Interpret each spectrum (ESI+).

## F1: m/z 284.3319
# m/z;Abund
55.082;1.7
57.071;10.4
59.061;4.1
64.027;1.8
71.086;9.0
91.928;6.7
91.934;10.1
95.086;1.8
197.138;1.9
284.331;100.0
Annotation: The ion is C19H42N+. Observed at 5.6 min.

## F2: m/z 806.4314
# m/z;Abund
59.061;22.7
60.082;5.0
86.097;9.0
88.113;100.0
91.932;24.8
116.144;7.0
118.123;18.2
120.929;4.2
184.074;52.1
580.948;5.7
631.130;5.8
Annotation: By mass alone: 118.123 C6H16NO+, 116.144 C7H18N+, 88.113 C5H14N+, 86.097 C5H12N+, 60.082 C3H10N+, 59.061 C2H7N2+. Observed at 5.6 min.

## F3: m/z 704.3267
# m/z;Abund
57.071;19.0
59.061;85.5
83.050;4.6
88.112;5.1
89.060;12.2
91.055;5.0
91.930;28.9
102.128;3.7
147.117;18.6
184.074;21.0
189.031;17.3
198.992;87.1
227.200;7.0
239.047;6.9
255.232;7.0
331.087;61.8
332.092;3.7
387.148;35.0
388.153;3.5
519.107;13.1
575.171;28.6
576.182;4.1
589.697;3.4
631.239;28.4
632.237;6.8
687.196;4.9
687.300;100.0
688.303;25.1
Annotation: By mass alone: 147.117 C11H15+, 91.055 C7H7+, 89.060 C4H9O2+, 88.112 C5H14N+, 59.061 C2H7N2+, 57.071 C4H9+. Observed at 5.6 min.

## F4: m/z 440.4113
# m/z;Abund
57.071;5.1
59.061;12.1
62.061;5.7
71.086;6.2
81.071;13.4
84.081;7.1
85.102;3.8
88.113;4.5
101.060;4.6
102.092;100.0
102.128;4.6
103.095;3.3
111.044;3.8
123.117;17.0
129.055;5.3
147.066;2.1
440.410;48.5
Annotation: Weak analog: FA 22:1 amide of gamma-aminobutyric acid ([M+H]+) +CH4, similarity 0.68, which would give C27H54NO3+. Ranked ion formulas (unconfirmed): C27H54NO3+ (85% of fragment height). Top candidate: [M+H]+ of C27H53NO3. Under C27H54NO3+: fragments: 129.055 C6H9O3+, 123.117 C9H15+, 102.128 C6H16N+, 102.092 C5H12NO+, 101.060 C5H9O2+, 88.113 C5H14N+, 84.081 C5H10N+, 81.071 C6H9+, 71.086 C5H11+, 62.061 C2H8NO+, 57.071 C4H9+. Observed at 5.6 min.

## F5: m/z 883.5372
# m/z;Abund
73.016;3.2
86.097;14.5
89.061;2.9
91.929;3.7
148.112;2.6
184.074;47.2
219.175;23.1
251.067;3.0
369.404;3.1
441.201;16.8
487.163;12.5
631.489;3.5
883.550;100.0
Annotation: By mass alone: 89.061 C4H9O2+, 86.097 C5H12N+. Observed at 5.6 min.

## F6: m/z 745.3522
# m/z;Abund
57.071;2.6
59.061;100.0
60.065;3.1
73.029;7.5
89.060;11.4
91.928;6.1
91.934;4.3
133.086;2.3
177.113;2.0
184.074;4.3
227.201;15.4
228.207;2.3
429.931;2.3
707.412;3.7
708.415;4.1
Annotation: Ranked ion formulas (unconfirmed): C29H49N10O13+ (71% of fragment height). By mass alone: 89.060 C4H9O2+, 73.029 C3H5O2+, 59.061 C2H7N2+. Observed at 5.6 min.

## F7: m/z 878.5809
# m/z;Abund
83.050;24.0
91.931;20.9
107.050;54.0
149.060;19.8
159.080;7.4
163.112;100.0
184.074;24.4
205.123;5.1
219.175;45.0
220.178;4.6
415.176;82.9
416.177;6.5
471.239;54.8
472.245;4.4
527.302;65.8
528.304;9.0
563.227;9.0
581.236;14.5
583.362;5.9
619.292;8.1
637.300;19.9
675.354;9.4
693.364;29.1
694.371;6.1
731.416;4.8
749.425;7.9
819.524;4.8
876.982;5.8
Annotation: Likely formula C52H76O10 ([M+NH4]+, ion C52H80NO10+). Likely class: Benzene and substituted derivatives. Estimated probability 0.76. Observed at 5.6 min.
Fragment ions: 83.050 = C5H7O+; 107.050 = C7H7O+; 149.060 = C9H9O2+; 163.112 = C11H15O+; 184.074 = C9H12O4+•; 205.123 = C13H17O2+; 219.175 = C15H23O+; 415.176 = C23H27O7+; 471.239 = C27H35O7+; 527.302 = C31H43O7+; 583.362 = C35H51O7+; 637.300 = C36H45O10+; 693.364 = C40H53O10+; 749.425 = C44H61O10+

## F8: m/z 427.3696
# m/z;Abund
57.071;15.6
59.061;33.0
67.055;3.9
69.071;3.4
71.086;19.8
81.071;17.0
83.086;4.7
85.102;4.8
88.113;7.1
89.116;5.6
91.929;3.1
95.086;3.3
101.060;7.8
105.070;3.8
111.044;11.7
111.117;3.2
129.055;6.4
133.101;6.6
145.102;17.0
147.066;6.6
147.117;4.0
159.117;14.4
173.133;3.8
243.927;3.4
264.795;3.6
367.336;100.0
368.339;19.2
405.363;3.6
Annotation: Ranked ion formulas (unconfirmed): C28H47N2O+ (74% of fragment height). By mass alone: 145.102 C11H13+, 133.101 C10H13+, 88.113 C5H14N+, 81.071 C6H9+, 71.086 C5H11+, 59.061 C2H7N2+, 57.071 C4H9+. Observed at 5.6 min.

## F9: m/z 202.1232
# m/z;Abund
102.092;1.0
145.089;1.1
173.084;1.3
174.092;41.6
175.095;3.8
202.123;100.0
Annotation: [M+H]+ of C13H15NO; best candidate, uncertain: 6-ethoxy-2,4-dimethylquinoline, CCOc1ccc2nc(C)cc(C)c2c1. Estimated probability 0.66. Observed at 5.6 min.
Fragment ions: 174.092 = C11H12NO+; 202.123 = precursor
Chance of each structure for C13H15NO [M+H]+: 6-ethoxy-2,4-dimethylquinoline, CCOc1ccc2nc(C)cc(C)c2c1: 66%; other: 34%

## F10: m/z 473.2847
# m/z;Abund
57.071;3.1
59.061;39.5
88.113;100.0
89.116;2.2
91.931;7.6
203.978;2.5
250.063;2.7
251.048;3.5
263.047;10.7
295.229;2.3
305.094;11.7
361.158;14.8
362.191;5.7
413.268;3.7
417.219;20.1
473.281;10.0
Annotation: By mass alone: 88.113 C5H14N+, 59.061 C2H7N2+. Observed at 5.7 min.

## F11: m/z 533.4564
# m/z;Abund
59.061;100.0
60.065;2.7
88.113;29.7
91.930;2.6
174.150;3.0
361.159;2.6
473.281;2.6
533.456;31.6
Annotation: The ion is C32H62NaO4+. Another ion of the same compound would help confirm this. Much of the strong signal is not assigned to this ion. Observed at 5.7 min.

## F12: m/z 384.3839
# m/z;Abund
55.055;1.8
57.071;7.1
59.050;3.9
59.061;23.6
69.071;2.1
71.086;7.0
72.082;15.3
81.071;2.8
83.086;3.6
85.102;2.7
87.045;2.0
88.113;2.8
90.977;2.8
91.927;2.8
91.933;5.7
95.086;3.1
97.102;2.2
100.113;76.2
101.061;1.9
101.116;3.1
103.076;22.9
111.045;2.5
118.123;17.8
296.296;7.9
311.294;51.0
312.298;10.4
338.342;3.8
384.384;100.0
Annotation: [M+H]+ of C24H49NO2; a weak lead is Diethylaminoethyl stearate, CCCCCCCCCCCCCCCCCC(=O)OCCN(CC)CC or something close to it. Estimated probability 0.58. Observed at 5.7 min.
Fragment ions: 57.071 = C4H9+; 59.050 = C3H7O+; 71.086 = C5H11+; 72.082 = C4H10N+; 83.086 = C6H11+; 95.086 = C7H11+; 100.113 = C6H14N+; 103.076 = C5H11O2+; 118.123 = C6H16NO+; 296.296 = C19H38NO+; 311.294 = C20H39O2+; 338.342 = C22H44NO+; 384.384 = precursor
Chance of each structure for C24H49NO2 [M+H]+: Diethylaminoethyl stearate, CCCCCCCCCCCCCCCCCC(=O)OCCN(CC)CC: 58%; other: 42%

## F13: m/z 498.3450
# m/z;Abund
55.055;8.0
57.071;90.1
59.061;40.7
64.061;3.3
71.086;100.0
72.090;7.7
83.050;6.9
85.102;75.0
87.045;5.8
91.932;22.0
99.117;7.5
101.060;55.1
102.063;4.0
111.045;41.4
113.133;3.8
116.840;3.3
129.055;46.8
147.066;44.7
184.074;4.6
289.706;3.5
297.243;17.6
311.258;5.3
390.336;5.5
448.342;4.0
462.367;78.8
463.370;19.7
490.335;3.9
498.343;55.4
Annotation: Best ion formula, uncertain: C24H51NO7P+. The selected precursor is its M+2 isotope peak. Estimated probability 0.55. Observed at 5.7 min.

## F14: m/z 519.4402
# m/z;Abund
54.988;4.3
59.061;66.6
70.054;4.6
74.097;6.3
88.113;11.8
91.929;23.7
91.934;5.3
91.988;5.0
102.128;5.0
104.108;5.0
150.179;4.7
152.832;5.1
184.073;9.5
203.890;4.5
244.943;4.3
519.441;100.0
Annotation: The ion is C31H60NaO4+. Another ion of the same compound would help confirm this. Much of the strong signal is not assigned to this ion. Observed at 5.7 min.

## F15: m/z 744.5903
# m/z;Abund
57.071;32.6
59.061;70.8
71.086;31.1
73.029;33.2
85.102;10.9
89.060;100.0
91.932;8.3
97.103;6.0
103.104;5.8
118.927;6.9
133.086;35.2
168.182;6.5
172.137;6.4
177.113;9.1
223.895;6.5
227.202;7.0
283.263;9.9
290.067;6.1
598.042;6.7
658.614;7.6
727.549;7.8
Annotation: By mass alone: 97.103 C7H13+, 89.060 C4H9O2+, 85.102 C6H13+, 73.029 C3H5O2+, 71.086 C5H11+, 59.061 C2H7N2+, 57.071 C4H9+. Observed at 5.7 min.

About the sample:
Species: Homo sapiens
MS platform: Q-Exactive
Preparation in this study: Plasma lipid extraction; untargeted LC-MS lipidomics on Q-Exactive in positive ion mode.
Sample: clinical group: early-stage lung cancer; method: positive mode LC-MS, Q-Exactive; material: plasma
Data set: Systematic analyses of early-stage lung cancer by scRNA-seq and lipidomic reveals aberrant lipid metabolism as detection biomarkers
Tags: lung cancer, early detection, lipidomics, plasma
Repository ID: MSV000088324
